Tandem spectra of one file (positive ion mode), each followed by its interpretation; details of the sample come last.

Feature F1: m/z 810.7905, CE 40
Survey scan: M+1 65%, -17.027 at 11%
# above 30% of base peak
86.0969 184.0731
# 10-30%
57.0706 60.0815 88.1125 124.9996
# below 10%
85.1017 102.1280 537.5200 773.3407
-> Small ions: 102.1280 C6H16N+, 88.1125 C5H14N+, 86.0969 C5H12N+, 85.1017 C6H13+, 60.0815 C3H10N+, 57.0706 C4H9+. It comes off at 16.8 min.

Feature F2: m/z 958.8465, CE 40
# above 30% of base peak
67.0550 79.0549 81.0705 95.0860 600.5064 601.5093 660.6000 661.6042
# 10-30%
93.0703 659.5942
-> Small ions: 95.0860 C7H11+, 93.0703 C7H9+, 81.0705 C6H9+, 79.0549 C6H7+, 67.0550 C5H7+. The spectrum may be mixed. It comes off at 16.7 min.

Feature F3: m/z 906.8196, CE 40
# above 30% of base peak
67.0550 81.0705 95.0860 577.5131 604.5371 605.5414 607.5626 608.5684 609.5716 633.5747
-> Small ions: 95.0860 C7H11+, 81.0705 C6H9+, 67.0550 C5H7+. The spectrum may be mixed. It comes off at 16.7 min.

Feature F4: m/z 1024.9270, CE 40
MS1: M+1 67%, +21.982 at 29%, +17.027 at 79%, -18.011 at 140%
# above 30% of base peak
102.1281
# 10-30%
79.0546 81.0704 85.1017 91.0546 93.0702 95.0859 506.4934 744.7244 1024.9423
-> Tentative composition C66H122NO6+. It comes off at 16.8 min.
Assigned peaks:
  1024.9423 C66H122NO6+ (precursor)
  744.7244 C49H94NO3+
  506.4934 C33H64NO2+
  95.0859 C7H11+
  93.0702 C7H9+
  91.0546 C7H7+
  85.1017 C6H13+
  81.0704 C6H9+
  79.0546 C6H7+

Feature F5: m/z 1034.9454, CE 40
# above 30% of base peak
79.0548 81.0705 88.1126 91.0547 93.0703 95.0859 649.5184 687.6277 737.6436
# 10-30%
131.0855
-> Small ions: 131.0855 C10H11+, 95.0859 C7H11+, 93.0703 C7H9+, 91.0547 C7H7+, 88.1126 C5H14N+, 81.0705 C6H9+, 79.0548 C6H7+. Commonly read as 91.0547 (benzyl or tropylium), though other structures fit. The spectrum may be mixed. It comes off at 16.8 min.

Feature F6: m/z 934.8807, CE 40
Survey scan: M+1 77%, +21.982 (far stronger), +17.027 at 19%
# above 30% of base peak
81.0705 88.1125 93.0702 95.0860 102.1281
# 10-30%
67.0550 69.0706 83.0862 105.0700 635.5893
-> Tentative composition C59H116NO6+. It comes off at 16.7 min.
Assigned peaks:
  105.0700 C8H9+
  95.0860 C7H11+
  93.0702 C7H9+
  83.0862 C6H11+
  81.0705 C6H9+
  69.0706 C5H9+
  67.0550 C5H7+

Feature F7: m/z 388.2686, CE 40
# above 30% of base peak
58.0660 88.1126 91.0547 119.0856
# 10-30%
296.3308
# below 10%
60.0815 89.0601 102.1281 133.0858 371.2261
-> Candidate ion formulas, none certain: C20H38NO6+, score 0.89. If C20H38NO6+: assigned ions: 133.0858 C6H13O3+, 119.0856 C9H11+, 102.1281 C6H16N+, 91.0547 C7H7+, 89.0601 C4H9O2+, 88.1126 C5H14N+, 60.0815 C3H10N+, 58.0660 C3H8N+. The spectrum may be mixed. It comes off at 16.7 min.

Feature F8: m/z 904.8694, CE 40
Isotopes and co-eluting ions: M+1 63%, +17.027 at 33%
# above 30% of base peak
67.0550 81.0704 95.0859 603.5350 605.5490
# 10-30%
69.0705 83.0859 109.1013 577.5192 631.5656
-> Small ions: 109.1013 C8H13+, 95.0859 C7H11+, 83.0859 C6H11+, 81.0704 C6H9+, 69.0705 C5H9+, 67.0550 C5H7+. It comes off at 16.8 min.

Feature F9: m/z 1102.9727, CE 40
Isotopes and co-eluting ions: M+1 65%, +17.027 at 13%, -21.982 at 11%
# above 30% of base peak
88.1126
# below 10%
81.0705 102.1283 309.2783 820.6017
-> Tentative composition C72H128NO6+. It comes off at 16.7 min.
Assigned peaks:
  309.2783 C20H37O2+
  81.0705 C6H9+

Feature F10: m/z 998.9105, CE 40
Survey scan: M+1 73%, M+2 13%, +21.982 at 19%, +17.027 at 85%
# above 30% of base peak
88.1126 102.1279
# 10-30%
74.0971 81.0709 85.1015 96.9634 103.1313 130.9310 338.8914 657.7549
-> Composition C64H120NO6+; not identified further. A better scan would help confirm this. It comes off at 16.7 min.
Assigned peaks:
  85.1015 C6H13+
  81.0709 C6H9+

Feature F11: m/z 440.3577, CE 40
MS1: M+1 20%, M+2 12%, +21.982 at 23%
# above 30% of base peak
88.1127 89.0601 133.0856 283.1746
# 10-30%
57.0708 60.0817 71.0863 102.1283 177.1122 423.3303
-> Tentative composition C22H50NO7+. Class: Organooxygen compounds. It comes off at 16.7 min.
Assigned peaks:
  283.1746 C12H27O7+ (C10H23N lost)
  177.1122 C8H17O4+
  133.0856 C6H13O3+
  89.0601 C4H9O2+
  71.0863 C5H11+
  57.0708 C4H9+

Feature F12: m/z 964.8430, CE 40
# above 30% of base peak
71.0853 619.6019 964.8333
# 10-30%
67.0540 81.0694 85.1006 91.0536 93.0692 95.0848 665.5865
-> Small ions: 91.0536 C7H7+, 85.1006 C6H13+, 81.0694 C6H9+, 71.0853 C5H11+, 67.0540 C5H7+. The spectrum may be mixed. It comes off at 16.8 min.

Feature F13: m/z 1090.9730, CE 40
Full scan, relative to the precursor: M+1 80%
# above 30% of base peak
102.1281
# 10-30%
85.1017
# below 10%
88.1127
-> Small ions: 102.1281 C6H16N+, 88.1127 C5H14N+, 85.1017 C6H13+. It comes off at 16.7 min.

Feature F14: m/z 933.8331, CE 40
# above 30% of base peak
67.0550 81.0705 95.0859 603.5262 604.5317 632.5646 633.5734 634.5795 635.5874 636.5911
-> Small ions: 95.0859 C7H11+, 81.0705 C6H9+, 67.0550 C5H7+. The spectrum may be mixed. It comes off at 16.7 min.

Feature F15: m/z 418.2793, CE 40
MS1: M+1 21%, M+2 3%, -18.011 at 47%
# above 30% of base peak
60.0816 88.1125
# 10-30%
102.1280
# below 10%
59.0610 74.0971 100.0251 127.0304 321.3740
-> Tentative composition C21H40NO7+. It comes off at 16.7 min.
Assigned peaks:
  102.1280 C6H16N+
  88.1125 C5H14N+
  74.0971 C4H12N+
  60.0816 C3H10N+

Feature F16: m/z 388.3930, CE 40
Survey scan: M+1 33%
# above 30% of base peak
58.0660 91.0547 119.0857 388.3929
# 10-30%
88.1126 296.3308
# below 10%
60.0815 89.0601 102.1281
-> [M]+ of C27H50N; probably N-Benzyldimethylstearyl ammonium, CCCCCCCCCCCCCCCCCC[N+](C)(C)Cc1ccccc1 or a near isomer. Class: Benzene and substituted derivatives. It comes off at 16.8 min.
Assigned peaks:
  388.3929 C27H50N+ (precursor)
  296.3308 C20H42N+ (C7H8 lost)
  119.0857 C9H11+
  102.1281 C6H16N+
  91.0547 C7H7+
  88.1126 C5H14N+
  60.0815 C3H10N+
  58.0660 C3H8N+
Chance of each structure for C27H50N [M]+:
  N-Benzyldimethylstearyl ammonium, CCCCCCCCCCCCCCCCCC[N+](C)(C)Cc1ccccc1: 0.80
  hexadecyl-dimethyl-(1-phenylpropan-2-yl)azanium, CCCCCCCCCCCCCCCC[N+](C)(C)C(C)Cc1ccccc1: 0.12
  not listed: 0.08

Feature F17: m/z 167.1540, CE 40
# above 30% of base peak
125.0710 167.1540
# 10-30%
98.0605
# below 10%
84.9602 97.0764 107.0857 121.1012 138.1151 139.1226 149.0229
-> Tentative composition C10H19N2+. The spectrum may be mixed. It comes off at 16.7 min.

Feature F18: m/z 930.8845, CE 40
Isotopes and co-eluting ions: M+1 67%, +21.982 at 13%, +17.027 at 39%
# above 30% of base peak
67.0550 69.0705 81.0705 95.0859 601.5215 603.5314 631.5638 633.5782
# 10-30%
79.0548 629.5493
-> Small ions: 95.0859 C7H11+, 81.0705 C6H9+, 79.0548 C6H7+, 69.0705 C5H9+, 67.0550 C5H7+. It comes off at 16.8 min.

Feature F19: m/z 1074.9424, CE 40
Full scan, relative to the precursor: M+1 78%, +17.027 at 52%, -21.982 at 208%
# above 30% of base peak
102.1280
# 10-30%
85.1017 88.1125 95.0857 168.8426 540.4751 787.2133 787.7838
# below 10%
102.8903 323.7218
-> Tentative composition C70H124NO6+. It comes off at 16.7 min.
Assigned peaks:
  95.0857 C7H11+
  85.1017 C6H13+

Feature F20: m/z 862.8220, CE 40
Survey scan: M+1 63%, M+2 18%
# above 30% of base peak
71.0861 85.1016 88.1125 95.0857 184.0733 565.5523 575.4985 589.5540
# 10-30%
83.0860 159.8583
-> Small ions: 95.0857 C7H11+, 88.1125 C5H14N+, 85.1016 C6H13+, 83.0860 C6H11+, 71.0861 C5H11+. It comes off at 16.8 min.

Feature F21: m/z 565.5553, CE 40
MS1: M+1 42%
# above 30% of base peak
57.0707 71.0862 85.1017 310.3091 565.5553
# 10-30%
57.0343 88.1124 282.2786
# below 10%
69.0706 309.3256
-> Small ions: 88.1124 C5H14N+, 85.1017 C6H13+, 71.0862 C5H11+, 69.0706 C5H9+, 57.0707 C4H9+, 57.0343 C3H5O+. It comes off at 16.8 min.

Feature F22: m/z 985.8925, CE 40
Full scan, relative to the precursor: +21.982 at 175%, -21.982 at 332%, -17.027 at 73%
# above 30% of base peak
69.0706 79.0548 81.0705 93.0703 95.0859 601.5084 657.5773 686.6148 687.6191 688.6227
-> Tentative composition C62H117N2O6+. This ion alone may not settle the call. It comes off at 16.7 min.
Assigned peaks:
  688.6227 C44H82NO4+
  687.6191 C44H81NO4+•
  657.5773 C38H77N2O6+
  601.5084 C38H67NO4+•
  95.0859 C7H11+
  93.0703 C7H9+
  81.0705 C6H9+
  79.0548 C6H7+
  69.0706 C5H9+

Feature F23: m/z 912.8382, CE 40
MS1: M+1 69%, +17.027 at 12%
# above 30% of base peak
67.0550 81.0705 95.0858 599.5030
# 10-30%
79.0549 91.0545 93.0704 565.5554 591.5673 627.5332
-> Small ions: 95.0858 C7H11+, 93.0704 C7H9+, 91.0545 C7H7+, 81.0705 C6H9+, 79.0549 C6H7+, 67.0550 C5H7+. Commonly read as 91.0545 (benzyl or tropylium), though other structures fit. It comes off at 16.7 min.

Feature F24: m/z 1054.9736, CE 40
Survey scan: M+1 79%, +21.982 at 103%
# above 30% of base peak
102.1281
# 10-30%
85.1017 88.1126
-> Tentative composition C68H128NO6+. Class: Glycerolipids. It comes off at 16.8 min.
Assigned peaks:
  85.1017 C6H13+

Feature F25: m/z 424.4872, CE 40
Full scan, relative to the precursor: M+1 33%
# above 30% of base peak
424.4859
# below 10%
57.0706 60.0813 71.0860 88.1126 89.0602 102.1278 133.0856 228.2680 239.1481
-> Small ions: 102.1278 C6H16N+, 89.0602 C4H9O2+, 88.1126 C5H14N+, 71.0860 C5H11+, 60.0813 C3H10N+, 57.0706 C4H9+. Commonly read as 89.0602 (polyethylene glycol unit), though other structures fit. It comes off at 16.8 min.

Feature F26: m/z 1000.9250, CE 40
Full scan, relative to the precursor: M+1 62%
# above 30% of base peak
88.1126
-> Tentative composition C64H122NO6+. It comes off at 16.7 min.

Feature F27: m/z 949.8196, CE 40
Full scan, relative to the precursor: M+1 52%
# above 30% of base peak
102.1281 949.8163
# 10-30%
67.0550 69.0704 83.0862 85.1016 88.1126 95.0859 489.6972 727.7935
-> Composition C60H110NaO6+; not identified further. This ion alone may not settle the call. It comes off at 16.8 min.

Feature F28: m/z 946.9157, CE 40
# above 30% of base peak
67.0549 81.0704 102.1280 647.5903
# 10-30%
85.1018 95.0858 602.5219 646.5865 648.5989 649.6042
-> Tentative composition C61H120NO5+. This ion alone may not settle the call. The spectrum may be mixed. It comes off at 16.8 min.
Assigned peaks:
  647.5903 C41H77NO4+•
  102.1280 C6H16N+
  95.0858 C7H11+
  85.1018 C6H13+
  81.0704 C6H9+
  67.0549 C5H7+

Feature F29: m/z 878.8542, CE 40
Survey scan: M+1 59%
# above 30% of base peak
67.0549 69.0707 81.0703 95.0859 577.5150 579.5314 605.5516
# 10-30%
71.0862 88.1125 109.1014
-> Small ions: 109.1014 C8H13+, 95.0859 C7H11+, 88.1125 C5H14N+, 81.0703 C6H9+, 71.0862 C5H11+, 69.0707 C5H9+, 67.0549 C5H7+. It comes off at 16.8 min.

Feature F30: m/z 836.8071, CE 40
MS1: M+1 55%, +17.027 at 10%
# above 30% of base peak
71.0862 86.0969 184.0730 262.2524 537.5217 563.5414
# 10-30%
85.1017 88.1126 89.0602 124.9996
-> Small ions: 89.0602 C4H9O2+, 88.1126 C5H14N+, 86.0969 C5H12N+, 85.1017 C6H13+, 71.0862 C5H11+. Commonly read as 89.0602 (polyethylene glycol unit), though other structures fit. It comes off at 16.8 min.

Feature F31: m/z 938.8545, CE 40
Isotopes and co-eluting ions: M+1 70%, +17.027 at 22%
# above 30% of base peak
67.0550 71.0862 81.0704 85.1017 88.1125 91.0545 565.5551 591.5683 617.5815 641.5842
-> Tentative composition C61H112NO5+. This ion alone may not settle the call. It comes off at 16.7 min.
Assigned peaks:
  565.5551 C37H73O3+
  91.0545 C7H7+
  88.1125 C5H14N+
  85.1017 C6H13+
  81.0704 C6H9+
  71.0862 C5H11+
  67.0550 C5H7+

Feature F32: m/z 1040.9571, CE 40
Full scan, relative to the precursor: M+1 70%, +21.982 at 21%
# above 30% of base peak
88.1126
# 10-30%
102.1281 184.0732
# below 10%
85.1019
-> Tentative composition C67H126NO6+. Class: Glycerolipids. It comes off at 16.8 min.
Assigned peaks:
  184.0732 C9H12O4+•
  85.1019 C6H13+

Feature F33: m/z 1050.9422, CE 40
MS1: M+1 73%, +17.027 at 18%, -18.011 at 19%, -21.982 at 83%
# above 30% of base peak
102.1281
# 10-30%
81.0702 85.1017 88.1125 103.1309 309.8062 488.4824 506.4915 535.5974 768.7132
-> Tentative composition C68H124NO6+. A better scan would help confirm this. It comes off at 16.8 min.
Assigned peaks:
  768.7132 C47H94NO6+
  488.4824 C33H62NO+
  85.1017 C6H13+
  81.0702 C6H9+

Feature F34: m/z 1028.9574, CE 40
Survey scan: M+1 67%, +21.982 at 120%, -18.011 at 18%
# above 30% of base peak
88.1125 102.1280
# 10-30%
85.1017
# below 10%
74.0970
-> Small ions: 102.1280 C6H16N+, 88.1125 C5H14N+, 85.1017 C6H13+. It comes off at 16.8 min.

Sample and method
Organism: Mus musculus
Mass spectrometer: Thermo Q Exactive Plus Orbitrap
Method: positive ion mode, reversed phase C18
Treatment: sham surgery (control)
Genotype: Fgf21 floxed control (wild type)
Time: 2 weeks post-surgery
Material: heart
Run details: sample source: Heart
Data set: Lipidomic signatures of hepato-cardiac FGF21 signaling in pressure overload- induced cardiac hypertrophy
